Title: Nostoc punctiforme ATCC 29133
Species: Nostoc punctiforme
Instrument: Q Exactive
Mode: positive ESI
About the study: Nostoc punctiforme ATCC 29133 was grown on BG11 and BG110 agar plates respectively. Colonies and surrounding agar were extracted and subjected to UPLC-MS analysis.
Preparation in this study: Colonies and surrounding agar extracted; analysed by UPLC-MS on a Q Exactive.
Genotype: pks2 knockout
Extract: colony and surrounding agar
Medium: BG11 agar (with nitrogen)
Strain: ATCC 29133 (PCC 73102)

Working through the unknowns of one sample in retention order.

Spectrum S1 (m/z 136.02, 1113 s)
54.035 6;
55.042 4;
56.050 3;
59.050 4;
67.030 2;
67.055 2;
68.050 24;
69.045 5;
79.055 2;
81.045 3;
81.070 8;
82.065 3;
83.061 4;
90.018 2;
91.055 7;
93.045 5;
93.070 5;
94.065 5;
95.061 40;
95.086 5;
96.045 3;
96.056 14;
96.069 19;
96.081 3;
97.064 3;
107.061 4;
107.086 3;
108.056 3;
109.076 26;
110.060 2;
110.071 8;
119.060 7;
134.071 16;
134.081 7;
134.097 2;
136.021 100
By mass alone: 59.050 C3H7O+.

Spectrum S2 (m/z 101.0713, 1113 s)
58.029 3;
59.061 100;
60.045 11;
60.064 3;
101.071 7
By mass alone: 60.045 C2H6NO+, 59.061 C2H7N2+.

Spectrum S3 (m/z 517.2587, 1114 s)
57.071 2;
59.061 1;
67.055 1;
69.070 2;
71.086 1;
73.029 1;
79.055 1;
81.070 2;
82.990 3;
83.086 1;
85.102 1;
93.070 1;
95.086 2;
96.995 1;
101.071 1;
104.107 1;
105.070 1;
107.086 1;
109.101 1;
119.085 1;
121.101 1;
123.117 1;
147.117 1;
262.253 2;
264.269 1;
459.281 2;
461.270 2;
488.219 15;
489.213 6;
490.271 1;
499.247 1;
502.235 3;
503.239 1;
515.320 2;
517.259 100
By mass alone: 123.117 C9H15+, 121.101 C9H13+, 109.101 C8H13+, 107.086 C8H11+, 105.070 C8H9+, 104.107 C5H14NO+, 101.071 C4H9N2O+, 95.086 C7H11+, 93.070 C7H9+, 83.086 C6H11+, 81.070 C6H9+, 79.055 C6H7+, 73.029 C3H5O2+, 71.086 C5H11+, 69.070 C5H9+, 67.055 C5H7+.

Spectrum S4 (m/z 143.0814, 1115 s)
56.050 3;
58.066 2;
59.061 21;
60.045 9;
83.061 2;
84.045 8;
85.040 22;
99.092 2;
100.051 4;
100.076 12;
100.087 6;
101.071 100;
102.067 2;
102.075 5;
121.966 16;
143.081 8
By mass alone: 101.071 C4H9N2O+, 100.076 C5H10NO+, 85.040 C3H5N2O+, 84.045 C4H6NO+, 60.045 C2H6NO+, 59.061 C2H7N2+.

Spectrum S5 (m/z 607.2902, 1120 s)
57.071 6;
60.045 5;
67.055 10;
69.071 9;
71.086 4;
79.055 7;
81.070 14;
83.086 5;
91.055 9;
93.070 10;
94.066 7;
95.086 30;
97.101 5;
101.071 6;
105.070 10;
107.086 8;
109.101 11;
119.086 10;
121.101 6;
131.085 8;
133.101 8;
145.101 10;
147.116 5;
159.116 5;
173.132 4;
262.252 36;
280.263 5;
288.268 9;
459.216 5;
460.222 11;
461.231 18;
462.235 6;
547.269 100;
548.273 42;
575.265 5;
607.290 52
By mass alone: 121.101 C9H13+, 119.086 C9H11+, 109.101 C8H13+, 107.086 C8H11+, 105.070 C8H9+, 101.071 C4H9N2O+, 95.086 C7H11+, 94.066 C6H8N+, 93.070 C7H9+, 91.055 C7H7+, 83.086 C6H11+, 81.070 C6H9+, 79.055 C6H7+, 69.071 C5H9+, 67.055 C5H7+.

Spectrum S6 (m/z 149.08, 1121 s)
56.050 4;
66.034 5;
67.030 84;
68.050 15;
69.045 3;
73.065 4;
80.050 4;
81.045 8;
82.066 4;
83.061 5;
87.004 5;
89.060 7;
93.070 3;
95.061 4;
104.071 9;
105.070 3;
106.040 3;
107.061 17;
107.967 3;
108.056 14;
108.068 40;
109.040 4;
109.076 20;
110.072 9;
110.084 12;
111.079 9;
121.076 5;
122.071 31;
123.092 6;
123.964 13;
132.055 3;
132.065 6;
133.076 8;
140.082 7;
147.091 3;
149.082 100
By mass alone: 110.072 C5H8N3+, 104.071 C4H10NO2+, 89.060 C4H9O2+, 83.061 C4H7N2+, 81.045 C4H5N2+, 68.050 C4H6N+, 67.030 C3H3N2+, 66.034 C4H4N+.

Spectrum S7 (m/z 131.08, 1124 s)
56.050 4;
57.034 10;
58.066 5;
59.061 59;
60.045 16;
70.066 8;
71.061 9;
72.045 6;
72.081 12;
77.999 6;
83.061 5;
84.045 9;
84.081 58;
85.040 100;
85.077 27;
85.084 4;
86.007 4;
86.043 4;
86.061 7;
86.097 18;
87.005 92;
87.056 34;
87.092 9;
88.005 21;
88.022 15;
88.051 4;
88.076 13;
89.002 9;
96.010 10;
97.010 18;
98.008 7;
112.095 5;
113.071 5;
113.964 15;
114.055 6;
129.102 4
By mass alone: 114.055 C5H8NO2+, 88.076 C4H10NO+, 87.092 C4H11N2+, 87.056 C3H7N2O+, 86.061 C4H8NO+, 85.077 C4H9N2+, 85.040 C3H5N2O+.

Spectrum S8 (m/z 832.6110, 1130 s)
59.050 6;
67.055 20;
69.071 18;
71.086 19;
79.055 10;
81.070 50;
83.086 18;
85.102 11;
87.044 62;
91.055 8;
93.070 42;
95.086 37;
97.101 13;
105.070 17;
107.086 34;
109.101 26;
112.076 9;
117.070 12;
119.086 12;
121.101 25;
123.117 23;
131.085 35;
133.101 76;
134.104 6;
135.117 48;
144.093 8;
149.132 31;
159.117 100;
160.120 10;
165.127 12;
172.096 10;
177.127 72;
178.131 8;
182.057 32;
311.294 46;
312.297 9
By mass alone: 133.101 C10H13+, 131.085 C10H11+, 123.117 C9H15+, 121.101 C9H13+, 119.086 C9H11+, 117.070 C9H9+, 112.076 C6H10NO+, 109.101 C8H13+, 107.086 C8H11+, 105.070 C8H9+, 97.101 C7H13+, 95.086 C7H11+, 93.070 C7H9+, 91.055 C7H7+, 87.044 C4H7O2+, 85.102 C6H13+, 83.086 C6H11+, 81.070 C6H9+, 79.055 C6H7+, 71.086 C5H11+, 69.071 C5H9+, 67.055 C5H7+, 59.050 C3H7O+.

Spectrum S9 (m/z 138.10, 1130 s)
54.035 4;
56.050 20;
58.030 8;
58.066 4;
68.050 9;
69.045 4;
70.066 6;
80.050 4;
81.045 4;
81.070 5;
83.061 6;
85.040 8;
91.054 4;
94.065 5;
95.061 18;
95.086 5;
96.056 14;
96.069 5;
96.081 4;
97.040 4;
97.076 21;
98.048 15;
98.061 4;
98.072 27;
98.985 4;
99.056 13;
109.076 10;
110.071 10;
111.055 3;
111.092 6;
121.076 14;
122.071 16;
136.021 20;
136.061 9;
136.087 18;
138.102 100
By mass alone: 70.066 C4H8N+, 58.066 C3H8N+. Possible markers: 70.066 (proline immonium).

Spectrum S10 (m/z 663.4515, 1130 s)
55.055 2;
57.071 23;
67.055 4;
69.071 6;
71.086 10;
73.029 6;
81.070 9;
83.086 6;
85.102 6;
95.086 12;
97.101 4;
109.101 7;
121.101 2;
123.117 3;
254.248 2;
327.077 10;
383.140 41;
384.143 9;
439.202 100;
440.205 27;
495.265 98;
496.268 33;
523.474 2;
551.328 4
By mass alone: 109.101 C8H13+, 95.086 C7H11+, 85.102 C6H13+, 83.086 C6H11+, 81.070 C6H9+, 73.029 C3H5O2+, 71.086 C5H11+, 69.071 C5H9+.

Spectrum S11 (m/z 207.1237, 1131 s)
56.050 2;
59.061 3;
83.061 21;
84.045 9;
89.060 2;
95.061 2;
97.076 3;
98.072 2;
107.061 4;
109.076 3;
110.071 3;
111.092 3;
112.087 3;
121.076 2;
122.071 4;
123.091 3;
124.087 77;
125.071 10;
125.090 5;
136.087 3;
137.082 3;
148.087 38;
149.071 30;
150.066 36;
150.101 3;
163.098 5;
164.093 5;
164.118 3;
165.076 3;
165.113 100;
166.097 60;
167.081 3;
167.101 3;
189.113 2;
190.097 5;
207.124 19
By mass alone: 124.087 C6H10N3+, 84.045 C4H6NO+, 83.061 C4H7N2+.

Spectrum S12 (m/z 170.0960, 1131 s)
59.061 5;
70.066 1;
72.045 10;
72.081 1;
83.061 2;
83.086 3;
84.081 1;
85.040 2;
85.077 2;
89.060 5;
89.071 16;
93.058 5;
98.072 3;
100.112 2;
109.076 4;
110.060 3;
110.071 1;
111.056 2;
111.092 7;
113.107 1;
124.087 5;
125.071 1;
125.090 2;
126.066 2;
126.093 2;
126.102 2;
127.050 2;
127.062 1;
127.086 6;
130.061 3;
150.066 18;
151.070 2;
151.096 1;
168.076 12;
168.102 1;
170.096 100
By mass alone: 70.066 C4H8N+.

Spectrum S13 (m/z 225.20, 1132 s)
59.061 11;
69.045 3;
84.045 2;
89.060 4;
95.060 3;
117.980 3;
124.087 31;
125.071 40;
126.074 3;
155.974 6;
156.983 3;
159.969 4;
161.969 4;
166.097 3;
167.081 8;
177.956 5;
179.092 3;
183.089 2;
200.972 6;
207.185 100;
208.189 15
Unassigned.

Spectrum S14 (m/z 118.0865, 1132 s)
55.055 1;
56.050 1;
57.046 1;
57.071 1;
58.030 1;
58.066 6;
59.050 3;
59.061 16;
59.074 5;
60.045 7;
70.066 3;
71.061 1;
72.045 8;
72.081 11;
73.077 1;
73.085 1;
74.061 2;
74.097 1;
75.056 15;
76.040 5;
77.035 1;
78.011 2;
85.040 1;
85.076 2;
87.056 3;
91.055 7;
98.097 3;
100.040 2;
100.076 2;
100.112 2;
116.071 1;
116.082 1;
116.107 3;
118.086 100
By mass alone: 116.071 C5H10NO2+, 100.076 C5H10NO+, 87.056 C3H7N2O+, 76.040 C2H6NO2+, 75.056 C2H7N2O+, 74.097 C4H12N+, 74.061 C3H8NO+, 73.077 C3H9N2+, 72.081 C4H10N+, 72.045 C3H6NO+, 71.061 C3H7N2+, 70.066 C4H8N+, 60.045 C2H6NO+, 59.061 C2H7N2+, 58.066 C3H8N+, 55.055 C4H7+. Possible markers: 70.066 (proline immonium).

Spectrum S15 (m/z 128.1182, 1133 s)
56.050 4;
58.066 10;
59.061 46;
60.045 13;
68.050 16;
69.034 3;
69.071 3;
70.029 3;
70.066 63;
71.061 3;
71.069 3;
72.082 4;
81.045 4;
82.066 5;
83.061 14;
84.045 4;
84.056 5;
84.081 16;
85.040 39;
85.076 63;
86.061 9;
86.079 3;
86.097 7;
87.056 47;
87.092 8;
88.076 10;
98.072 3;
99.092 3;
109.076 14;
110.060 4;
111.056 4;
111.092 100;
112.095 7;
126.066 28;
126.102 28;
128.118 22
By mass alone: 111.092 C6H11N2+, 87.092 C4H11N2+, 86.097 C5H12N+, 85.076 C4H9N2+, 84.081 C5H10N+, 83.061 C4H7N2+, 82.066 C5H8N+, 70.066 C4H8N+, 68.050 C4H6N+, 59.061 C2H7N2+. Possible markers: 84.081 (lysine or pipecolate immonium), 70.066 (proline immonium).

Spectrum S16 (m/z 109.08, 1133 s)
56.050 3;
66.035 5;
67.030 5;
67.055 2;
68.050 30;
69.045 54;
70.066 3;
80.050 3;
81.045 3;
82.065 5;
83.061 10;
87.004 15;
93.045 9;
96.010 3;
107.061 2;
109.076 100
No confident match or formula.
